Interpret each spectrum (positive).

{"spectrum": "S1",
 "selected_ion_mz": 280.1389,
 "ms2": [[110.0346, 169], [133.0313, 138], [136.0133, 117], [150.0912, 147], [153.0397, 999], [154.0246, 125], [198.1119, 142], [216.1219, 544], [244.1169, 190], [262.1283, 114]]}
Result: Ion formula probably C11H22NO7+. Class: Carboxylic acids and derivatives. Estimated probability 0.70. Eluted at 0.3 min.
Peak assignments: 150.0912 C9H12NO+ loss of C2H10O6; 153.0397 C4H9O6+ loss of C7H13NO; 198.1119 C10H16NO3+ loss of CH6O4; 216.1219 C10H18NO4+ loss of CH2O2 + H2O; 244.1169 C11H18NO5+ loss of 2 H2O; 262.1283 C11H20NO6+ loss of H2O
Chance of each structure for C11H21NO7 [M+H]+: 0.09 CC(C)C(NCC(=O)C(O)C(O)C(O)CO)C(=O)O; 0.08 N-(1-Deoxy-1-fructosyl)valine, CC(C)C(NCC1(O)OC(CO)C(O)C1O)C(=O)O; 0.06 CC(C)C(NC(C=O)C(O)C(O)C(O)CO)C(=O)O; 0.77 something else

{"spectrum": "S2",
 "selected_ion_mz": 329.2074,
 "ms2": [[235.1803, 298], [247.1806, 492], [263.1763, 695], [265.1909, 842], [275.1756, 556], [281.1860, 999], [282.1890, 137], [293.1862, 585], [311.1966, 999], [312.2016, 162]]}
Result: Ion formula probably C16H29N2O5+. Estimated probability 0.53. Eluted at 3.1 min.
Peak assignments: 235.1803 C14H23N2O+ loss of C2H6O4; 247.1806 C15H23N2O+ loss of CH6O4; 263.1763 C15H23N2O2+ loss of CH6O3; 265.1909 C15H25N2O2+ loss of CH2O2 + H2O; 275.1756 C16H23N2O2+ loss of 3 H2O; 281.1860 C15H25N2O3+ loss of CH4O2; 293.1862 C16H25N2O3+ loss of 2 H2O; 311.1966 C16H27N2O4+ loss of H2O

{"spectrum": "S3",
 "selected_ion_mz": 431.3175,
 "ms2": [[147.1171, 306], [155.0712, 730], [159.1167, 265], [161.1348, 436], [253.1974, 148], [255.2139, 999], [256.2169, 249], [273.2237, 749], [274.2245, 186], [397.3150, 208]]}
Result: Ion formula probably C27H43O4+. This scan alone may not settle the call. Eluted at 6.5 min.

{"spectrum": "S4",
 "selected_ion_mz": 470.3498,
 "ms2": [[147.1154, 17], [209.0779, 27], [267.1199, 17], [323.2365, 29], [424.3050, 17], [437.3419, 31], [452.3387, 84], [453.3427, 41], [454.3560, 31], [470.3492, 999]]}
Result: Ion formula probably C26H48NO6+. This scan alone may not settle the call. Estimated probability 0.75. Eluted at 4.5 min.
Peak assignments: 147.1154 C11H15+; 209.0779 C11H13O4+; 323.2365 C23H31O+ loss of C3H17NO5; 424.3050 C24H42NO5+ loss of C2H6O; 452.3387 C26H46NO5+ loss of H2O; 470.3492 C26H48NO6+ (precursor)

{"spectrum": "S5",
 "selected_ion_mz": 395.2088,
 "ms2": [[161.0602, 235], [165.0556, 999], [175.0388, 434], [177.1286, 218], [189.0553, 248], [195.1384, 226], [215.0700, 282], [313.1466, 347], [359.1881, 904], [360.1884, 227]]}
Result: C21H31O7+; most likely C21H30O7 as [M+H]+. No structure assigned. Estimated probability 0.82. Eluted at 4.8 min.
Peak assignments: 161.0602 C10H9O2+; 165.0556 C9H9O3+; 175.0388 C10H7O3+; 177.1286 C12H17O+; 189.0553 C11H9O3+; 195.1384 C12H19O2+; 215.0700 C13H11O3+ loss of C8H20O4; 359.1881 C21H27O5+ loss of 2 H2O

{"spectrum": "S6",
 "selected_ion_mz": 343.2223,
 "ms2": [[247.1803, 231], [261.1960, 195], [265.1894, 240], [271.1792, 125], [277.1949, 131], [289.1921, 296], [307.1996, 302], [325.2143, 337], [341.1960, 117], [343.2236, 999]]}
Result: Ion formula probably C17H31N2O5+. Estimated probability 0.55. Eluted at 3.2 min.
Peak assignments: 247.1803 C15H23N2O+ loss of C2H8O4; 261.1960 C16H25N2O+ loss of CH6O4; 265.1894 C15H25N2O2+ loss of C2H6O3; 271.1792 C17H23N2O+ loss of H8O4; 289.1921 C17H25N2O2+ loss of 3 H2O; 307.1996 C17H27N2O3+ loss of 2 H2O; 325.2143 C17H29N2O4+ loss of H2O; 343.2236 C17H31N2O5+ (precursor)

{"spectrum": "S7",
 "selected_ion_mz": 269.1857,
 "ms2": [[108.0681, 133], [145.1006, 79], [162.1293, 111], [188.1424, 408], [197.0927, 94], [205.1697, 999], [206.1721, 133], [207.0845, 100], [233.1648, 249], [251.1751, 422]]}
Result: Ion formula probably C14H25N2O3+. This scan alone may not settle the call. Estimated probability 0.82. Eluted at 3.3 min.
Peak assignments: 145.1006 C11H13+ loss of C3H12N2O3; 188.1424 C13H18N+ loss of CH7NO3; 197.0927 C9H13N2O3+ loss of C5H12; 205.1697 C13H21N2+ loss of CH2O2 + H2O; 233.1648 C14H21N2O+ loss of 2 H2O; 251.1751 C14H23N2O2+ loss of H2O

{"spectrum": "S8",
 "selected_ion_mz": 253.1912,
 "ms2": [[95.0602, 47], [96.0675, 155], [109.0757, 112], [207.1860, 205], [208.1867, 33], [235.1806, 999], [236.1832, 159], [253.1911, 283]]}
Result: Tentatively 10-(1-methylimidazol-2-yl)decanoic acid, Cn1ccnc1CCCCCCCCCC(=O)O (C14H24N2O2, [M+H]+). Estimated probability 0.52. Eluted at 3.6 min.
Peak assignments: 95.0602 C5H7N2+ loss of C9H18O2; 109.0757 C6H9N2+ loss of C8H16O2; 207.1860 C13H23N2+ loss of CH2O2; 235.1806 C14H23N2O+ loss of H2O; 253.1911 C14H25N2O2+ (precursor)
Chance of each structure for C14H24N2O2 [M+H]+: 0.52 10-(1-methylimidazol-2-yl)decanoic acid, Cn1ccnc1CCCCCCCCCC(=O)O; 0.48 something else

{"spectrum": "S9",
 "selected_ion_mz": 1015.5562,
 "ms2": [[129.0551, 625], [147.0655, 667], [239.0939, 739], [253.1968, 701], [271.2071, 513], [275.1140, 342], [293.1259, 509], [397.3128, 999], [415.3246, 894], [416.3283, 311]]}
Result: C51H83O20+; most likely C51H82O20 as [M+H]+. No structure assigned. Class: Steroids and steroid derivatives. Estimated probability 0.82. Eluted at 5.9 min.
Peak assignments: 129.0551 C6H9O3+; 147.0655 C6H11O4+; 253.1968 C19H25+; 271.2071 C19H27O+; 275.1140 C12H19O7+; 397.3128 C27H41O2+

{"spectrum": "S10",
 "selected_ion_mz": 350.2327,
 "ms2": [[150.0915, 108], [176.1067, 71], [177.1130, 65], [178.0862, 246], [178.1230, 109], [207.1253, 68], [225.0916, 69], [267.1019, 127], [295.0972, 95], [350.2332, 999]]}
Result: Ion formula probably C20H32NO4+. Estimated probability 0.68. Eluted at 3.8 min.
Peak assignments: 150.0915 C9H12NO+; 176.1067 C11H14NO+ loss of C9H18O3; 178.0862 C10H12NO2+ loss of C10H20O2; 178.1230 C11H16NO+ loss of C9H16O3; 350.2332 C20H32NO4+ (precursor)

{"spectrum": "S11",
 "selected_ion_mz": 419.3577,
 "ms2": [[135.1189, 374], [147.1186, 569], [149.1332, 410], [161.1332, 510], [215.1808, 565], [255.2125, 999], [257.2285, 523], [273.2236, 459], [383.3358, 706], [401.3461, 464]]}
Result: Ion formula C27H47O3+; adduct and structure open. Eluted at 6.9 min.

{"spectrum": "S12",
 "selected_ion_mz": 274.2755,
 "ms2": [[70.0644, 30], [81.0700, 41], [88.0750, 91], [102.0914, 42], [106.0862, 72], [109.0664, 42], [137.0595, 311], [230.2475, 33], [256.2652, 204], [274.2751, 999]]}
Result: Ion formula C16H36NO2+; adduct and structure open. Estimated probability 1.00. Eluted at 5.3 min.
Peak assignments: 81.0700 C6H9+ loss of C10H27NO2; 230.2475 C14H32NO+ loss of C2H4O; 256.2652 C16H34NO+ loss of H2O; 274.2751 C16H36NO2+ (precursor)

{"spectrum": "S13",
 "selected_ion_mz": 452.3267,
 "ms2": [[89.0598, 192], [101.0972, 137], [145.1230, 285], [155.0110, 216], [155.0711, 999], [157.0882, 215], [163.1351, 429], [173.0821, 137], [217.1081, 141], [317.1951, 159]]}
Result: Ion formula probably C22H46NO8+. This scan alone may not settle the call. Estimated probability 0.89. Eluted at 6.6 min.
Peak assignments: 89.0598 C4H9O2+; 101.0972 C6H13O+; 145.1230 C8H17O2+; 155.0711 C8H11O3+; 217.1081 C10H17O5+

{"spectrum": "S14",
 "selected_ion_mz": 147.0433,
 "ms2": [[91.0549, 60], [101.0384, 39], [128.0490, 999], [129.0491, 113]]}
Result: Ion formula probably C9H7O2+. This ion alone may not settle the call. Much of the strong signal is not assigned to this ion. Eluted at 3.0 min.

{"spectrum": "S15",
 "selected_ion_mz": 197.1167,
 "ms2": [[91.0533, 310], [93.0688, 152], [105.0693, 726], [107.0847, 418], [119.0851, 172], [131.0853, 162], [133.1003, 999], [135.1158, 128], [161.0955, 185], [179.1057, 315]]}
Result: [M+H]+ of C11H16O3, probably Loliolide, CC1(C)CC(O)CC2(C)OC(=O)C=C12. Estimated probability 0.88. Eluted at 3.3 min.
Peak assignments: 91.0533 C7H7+ loss of C4H10O3; 93.0688 C7H9+ loss of C4H8O3; 105.0693 C8H9+ loss of C3H8O3; 107.0847 C8H11+ loss of C3H6O3; 119.0851 C9H11+ loss of C2H6O3; 131.0853 C10H11+ loss of CH6O3; 133.1003 C10H13+ loss of CH2O2 + H2O; 135.1158 C10H15+ loss of CH2O3; 161.0955 C11H13O+ loss of 2 H2O; 179.1057 C11H15O2+ loss of H2O
Chance of each structure for C11H16O3 [M+H]+: 0.88 Loliolide, CC1(C)CC(O)CC2(C)OC(=O)C=C12; 0.12 something else

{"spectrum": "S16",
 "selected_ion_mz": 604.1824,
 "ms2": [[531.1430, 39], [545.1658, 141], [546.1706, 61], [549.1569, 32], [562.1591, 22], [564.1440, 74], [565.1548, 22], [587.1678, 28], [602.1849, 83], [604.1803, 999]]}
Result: Ion formula probably C29H24F6N5O3+. This scan alone may not settle the call. Estimated probability 0.59. Eluted at 5.0 min.
Peak assignments: 549.1569 C28H23F6N2O3+ loss of CHN3; 564.1440 C26H20F6N5O3+ loss of C3H4; 604.1803 C29H24F6N5O3+ (precursor)
Chance of each structure for C29H23F6N5O3 [M+H]+: 0.17 Atogepant, CC1C(c2c(F)ccc(F)c2F)CC(NC(=O)c2cnc3c(c2)CC2(C3)C(=O)Nc3ncccc32)C(=O)N1CC(F)(F)F; 0.83 something else

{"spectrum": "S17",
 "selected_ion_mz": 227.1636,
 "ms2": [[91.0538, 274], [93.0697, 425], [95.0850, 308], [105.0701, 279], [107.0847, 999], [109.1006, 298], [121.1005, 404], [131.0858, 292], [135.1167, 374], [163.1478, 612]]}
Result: C13H23O3+; most likely C13H22O3 as [M+H]+. No structure assigned. Estimated probability 0.76. Eluted at 3.3 min.
Peak assignments: 91.0538 C7H7+ loss of C6H16O3; 93.0697 C7H9+ loss of C6H14O3; 95.0850 C7H11+ loss of C6H12O3; 105.0701 C8H9+ loss of C5H14O3; 107.0847 C8H11+ loss of C5H12O3; 109.1006 C8H13+ loss of C5H10O3; 121.1005 C9H13+ loss of C4H10O3; 131.0858 C10H11+ loss of C3H12O3; 135.1167 C10H15+ loss of C3H8O3; 163.1478 C12H19+ loss of CH2O2 + H2O

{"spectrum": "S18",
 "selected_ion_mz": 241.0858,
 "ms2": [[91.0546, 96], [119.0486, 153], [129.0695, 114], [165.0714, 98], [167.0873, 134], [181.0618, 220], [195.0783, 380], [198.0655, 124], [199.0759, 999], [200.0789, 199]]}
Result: C15H13O3+; most likely C15H12O3 as [M+H]+. No structure assigned. Estimated probability 0.85. Eluted at 3.9 min.
Peak assignments: 91.0546 C7H7+ loss of C8H6O3; 119.0486 C8H7O+ loss of C7H6O2; 129.0695 C10H9+ loss of C5H4O3; 195.0783 C14H11O+ loss of CH2O2; 199.0759 C13H11O2+ loss of C2H2O
Chance of each structure for C15H12O3 [M+H]+: 0.20 4'-Hydroxyflavanone, O=C1CC(c2ccc(O)cc2)Oc2ccccc21; 0.03 4-(4-hydroxyphenyl)-3,4-dihydrochromen-2-one, O=C1CC(c2ccc(O)cc2)c2ccccc2O1; 0.77 something else

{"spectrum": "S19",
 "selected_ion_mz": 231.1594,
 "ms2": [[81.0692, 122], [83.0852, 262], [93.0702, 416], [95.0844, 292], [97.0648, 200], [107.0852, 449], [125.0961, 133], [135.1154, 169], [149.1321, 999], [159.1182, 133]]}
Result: Tentatively Dodecanedioic acid, O=C(O)CCCCCCCCCCC(=O)O or a related isomer (C12H22O4, [M+H]+). Class: Fatty Acyls. Estimated probability 0.55. Eluted at 4.8 min.
Peak assignments: 81.0692 C6H9+ loss of C6H14O4; 83.0852 C6H11+ loss of C6H12O4; 93.0702 C7H9+ loss of C5H14O4; 95.0844 C7H11+ loss of C5H12O4; 97.0648 C6H9O+ loss of C6H14O3; 107.0852 C8H11+ loss of C4H12O4; 125.0961 C8H13O+ loss of C4H10O3; 135.1154 C10H15+ loss of C2H8O4; 149.1321 C11H17+ loss of CH6O4
Chance of each structure for C12H22O4 [M+H]+: 0.55 Dodecanedioic acid, O=C(O)CCCCCCCCCCC(=O)O; 0.45 something else

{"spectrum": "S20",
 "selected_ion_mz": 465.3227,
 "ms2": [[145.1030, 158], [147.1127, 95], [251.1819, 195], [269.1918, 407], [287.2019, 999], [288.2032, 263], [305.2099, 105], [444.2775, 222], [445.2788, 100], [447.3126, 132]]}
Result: C27H45O6+; most likely C27H44O6 as [M+H]+. No structure assigned. Class: Steroids and steroid derivatives. Estimated probability 0.87. Eluted at 5.1 min.
Peak assignments: 251.1819 C12H27O5+; 287.2019 C19H27O2+ loss of C8H18O4; 305.2099 C19H29O3+ loss of C8H16O3; 447.3126 C27H43O5+ loss of H2O
Chance of each structure for C27H44O6 [M+H]+: 0.17 atroviolacegenin, CC1C2C(CC3C4CC(O)C5CC(O)C(O)CC5(C)C4CCC32C)OC12CCC(CO)CO2; 0.83 something else

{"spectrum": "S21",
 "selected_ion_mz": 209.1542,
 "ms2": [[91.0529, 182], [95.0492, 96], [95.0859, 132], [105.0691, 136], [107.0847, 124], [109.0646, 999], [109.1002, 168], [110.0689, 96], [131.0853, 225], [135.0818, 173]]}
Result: C13H21O2+; most likely C13H20O2 as [M+H]+. No structure assigned. Estimated probability 0.81. Eluted at 4.1 min.
Peak assignments: 91.0529 C7H7+ loss of C6H14O2; 95.0492 C6H7O+ loss of C7H14O; 95.0859 C7H11+ loss of C6H10O2; 105.0691 C8H9+ loss of C5H12O2; 107.0847 C8H11+ loss of C5H10O2; 109.0646 C7H9O+ loss of C6H12O; 109.1002 C8H13+ loss of C5H8O2; 131.0853 C10H11+ loss of C3H10O2; 135.0818 C9H11O+ loss of C4H10O

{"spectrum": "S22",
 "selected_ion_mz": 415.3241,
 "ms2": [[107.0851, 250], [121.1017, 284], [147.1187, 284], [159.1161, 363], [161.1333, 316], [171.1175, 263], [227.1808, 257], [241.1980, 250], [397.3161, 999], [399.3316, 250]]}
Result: Ion formula probably C27H43O3+. Class: Steroids and steroid derivatives. Estimated probability 0.88. Eluted at 6.6 min.
Peak assignments: 107.0851 C8H11+; 121.1017 C9H13+; 159.1161 C12H15+; 161.1333 C12H17+; 171.1175 C13H15+; 227.1808 C17H23+ loss of C10H20O3

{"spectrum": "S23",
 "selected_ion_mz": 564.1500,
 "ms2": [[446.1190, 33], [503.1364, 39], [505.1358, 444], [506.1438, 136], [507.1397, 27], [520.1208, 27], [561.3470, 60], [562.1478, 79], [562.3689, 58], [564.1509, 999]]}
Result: Ion formula probably C29H26NO11+. This ion alone may not settle the call. Estimated probability 0.59. Eluted at 5.0 min.
Peak assignments: 446.1190 C25H20NO7+ loss of C4H6O4; 503.1364 C28H23O9+ loss of CH3NO2; 506.1438 C27H24NO9+ loss of C2H2O2; 520.1208 C27H22NO10+ loss of C2H4O; 564.1509 C29H26NO11+ (precursor)

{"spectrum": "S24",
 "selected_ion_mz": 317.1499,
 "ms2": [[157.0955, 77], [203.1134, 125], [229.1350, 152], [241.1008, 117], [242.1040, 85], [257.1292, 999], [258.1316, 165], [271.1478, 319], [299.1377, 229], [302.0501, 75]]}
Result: C17H21N2O4+; most likely C17H20N2O4 as [M+H]+. No structure assigned. Estimated probability 0.79. Eluted at 4.2 min.
Peak assignments: 157.0955 C7H13N2O2+ loss of C10H8O2; 229.1350 C14H17N2O+ loss of C3H4O3; 257.1292 C15H17N2O2+ loss of C2H4O2; 299.1377 C17H19N2O3+ loss of H2O

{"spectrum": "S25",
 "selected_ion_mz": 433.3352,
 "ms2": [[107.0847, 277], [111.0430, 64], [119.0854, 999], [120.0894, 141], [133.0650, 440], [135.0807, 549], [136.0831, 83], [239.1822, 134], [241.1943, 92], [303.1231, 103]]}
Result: Ion formula probably C27H45O4+. This scan alone may not settle the call. Estimated probability 0.79. Eluted at 5.8 min.
Peak assignments: 107.0847 C8H11+; 111.0430 C6H7O2+; 119.0854 C9H11+; 133.0650 C9H9O+; 135.0807 C9H11O+; 241.1943 C18H25+ loss of C9H20O4

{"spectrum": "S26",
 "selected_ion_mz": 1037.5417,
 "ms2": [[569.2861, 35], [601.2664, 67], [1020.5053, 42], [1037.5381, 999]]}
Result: Ion formula C51H82NaO20+; adduct and structure open. This ion alone may not settle the call. Eluted at 5.9 min.

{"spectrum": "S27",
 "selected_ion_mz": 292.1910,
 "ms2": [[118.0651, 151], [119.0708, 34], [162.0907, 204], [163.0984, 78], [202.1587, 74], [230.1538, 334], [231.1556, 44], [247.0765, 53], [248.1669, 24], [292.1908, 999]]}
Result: C17H26NO3+; most likely C17H25NO3 as [M+H]+. No structure assigned. Estimated probability 0.73. Eluted at 3.6 min.
Peak assignments: 118.0651 C8H8N+ loss of C9H18O3; 162.0907 C10H12NO+ loss of C7H14O2; 202.1587 C14H20N+ loss of C3H6O3; 230.1538 C15H20NO+ loss of C2H6O2; 292.1908 C17H26NO3+ (precursor)

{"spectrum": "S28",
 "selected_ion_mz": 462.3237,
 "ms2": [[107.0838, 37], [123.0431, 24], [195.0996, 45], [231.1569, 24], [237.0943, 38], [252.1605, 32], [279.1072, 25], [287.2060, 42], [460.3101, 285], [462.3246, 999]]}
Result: Ion formula probably C27H44NO5+. Eluted at 4.9 min.

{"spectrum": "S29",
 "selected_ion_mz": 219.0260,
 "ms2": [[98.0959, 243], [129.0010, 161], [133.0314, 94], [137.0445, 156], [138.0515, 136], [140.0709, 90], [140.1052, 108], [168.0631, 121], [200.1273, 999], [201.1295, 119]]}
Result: Reads as inorganic or metal-containing ion. This scan alone may not settle the call. Estimated probability 0.74. Eluted at 0.3 min.

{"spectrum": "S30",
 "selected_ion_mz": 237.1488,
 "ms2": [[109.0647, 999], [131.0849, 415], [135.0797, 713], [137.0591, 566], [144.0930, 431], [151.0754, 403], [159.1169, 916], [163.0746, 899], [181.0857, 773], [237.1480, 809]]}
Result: C14H21O3+; most likely C14H20O3 as [M+H]+. No structure assigned. Estimated probability 0.87. Eluted at 4.2 min.
Peak assignments: 109.0647 C7H9O+ loss of C7H12O2; 131.0849 C10H11+ loss of C4H10O3; 135.0797 C9H11O+ loss of C5H10O2; 137.0591 C8H9O2+ loss of C6H12O; 151.0754 C9H11O2+ loss of C5H10O; 159.1169 C12H15+ loss of C2H6O3; 163.0746 C10H11O2+ loss of C4H10O; 181.0857 C10H13O3+ loss of C4H8; 237.1480 C14H21O3+ (precursor)

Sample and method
Source: Ceratotherium simum simum
MS platform: maXis
Preparation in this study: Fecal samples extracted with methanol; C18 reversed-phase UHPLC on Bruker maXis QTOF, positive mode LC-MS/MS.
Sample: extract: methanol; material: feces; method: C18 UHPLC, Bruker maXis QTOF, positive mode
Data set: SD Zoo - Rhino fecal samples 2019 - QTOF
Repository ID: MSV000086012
